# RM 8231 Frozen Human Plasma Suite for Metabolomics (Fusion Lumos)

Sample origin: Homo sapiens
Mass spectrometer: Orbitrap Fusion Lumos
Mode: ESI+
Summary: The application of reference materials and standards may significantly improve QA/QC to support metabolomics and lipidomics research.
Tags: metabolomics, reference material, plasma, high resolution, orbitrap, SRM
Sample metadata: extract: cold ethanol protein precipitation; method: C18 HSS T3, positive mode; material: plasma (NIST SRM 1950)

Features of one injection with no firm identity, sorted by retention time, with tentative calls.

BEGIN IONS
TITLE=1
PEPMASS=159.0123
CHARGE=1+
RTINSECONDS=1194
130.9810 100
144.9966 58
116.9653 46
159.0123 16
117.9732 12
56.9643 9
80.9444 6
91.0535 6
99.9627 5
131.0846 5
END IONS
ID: Reads as inorganic or metal-containing ion. This scan alone may not settle the call.

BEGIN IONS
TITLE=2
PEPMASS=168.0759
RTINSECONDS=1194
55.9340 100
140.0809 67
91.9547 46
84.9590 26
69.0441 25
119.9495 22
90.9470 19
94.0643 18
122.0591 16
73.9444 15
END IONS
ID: Ion formula probably C7H10N3O2+. This ion alone may not settle the call. Much of the strong signal is not assigned to this ion.

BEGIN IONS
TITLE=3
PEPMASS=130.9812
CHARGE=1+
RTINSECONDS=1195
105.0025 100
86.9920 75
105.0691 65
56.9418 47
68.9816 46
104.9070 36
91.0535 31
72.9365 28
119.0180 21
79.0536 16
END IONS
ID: Mass differences fit CO2 to 86.9920. No formula scored well. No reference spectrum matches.

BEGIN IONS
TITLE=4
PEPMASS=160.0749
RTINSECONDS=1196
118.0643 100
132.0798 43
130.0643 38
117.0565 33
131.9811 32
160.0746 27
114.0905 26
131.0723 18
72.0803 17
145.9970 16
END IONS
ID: [M+H]+ of C10H9NO; best candidate, uncertain: Indole-3-acetaldehyde, O=CCc1c[nH]c2ccccc12. Likely class: Indoles and derivatives.
Chance of each structure for C10H9NO [M+H]+: Indole-3-acetaldehyde, O=CCc1c[nH]c2ccccc12, p=53%; not listed, p=47%
Assigned peaks: 117.0565 C8H7N+•; 118.0643 C8H8N+ (C2H2O lost); 130.0643 C9H8N+ (CH2O lost); 131.0723 C9H9N+•; 132.0798 C9H10N+ (CO lost); 160.0746 C10H10NO+ precursor

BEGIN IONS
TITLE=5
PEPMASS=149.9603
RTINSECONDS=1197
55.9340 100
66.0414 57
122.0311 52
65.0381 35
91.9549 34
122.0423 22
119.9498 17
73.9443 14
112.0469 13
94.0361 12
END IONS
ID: Reads as iron adduct ion (FeC2H6O4+).

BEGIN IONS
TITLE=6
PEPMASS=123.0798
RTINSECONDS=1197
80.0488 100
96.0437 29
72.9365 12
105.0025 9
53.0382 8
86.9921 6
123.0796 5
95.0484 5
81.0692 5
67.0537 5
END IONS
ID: Composition C8H11O+; not identified further. Possibly formed in the source.

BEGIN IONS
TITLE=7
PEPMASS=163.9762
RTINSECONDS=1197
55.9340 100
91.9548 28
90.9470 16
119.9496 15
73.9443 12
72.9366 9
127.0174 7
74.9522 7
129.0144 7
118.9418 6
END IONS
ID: Reads as inorganic or metal-containing ion.

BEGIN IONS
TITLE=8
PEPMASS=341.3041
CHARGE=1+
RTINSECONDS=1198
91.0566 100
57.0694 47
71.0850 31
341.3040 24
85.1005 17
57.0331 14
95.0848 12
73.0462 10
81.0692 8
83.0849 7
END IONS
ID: Composition C21H41O3+; not identified further. Likely class: Glycerolipids.
Assigned peaks: 57.0331 C3H5O+; 57.0694 C4H9+; 71.0850 C5H11+; 81.0692 C6H9+; 83.0849 C6H11+; 85.1005 C6H13+; 95.0848 C7H11+; 341.3040 C21H41O3+ precursor
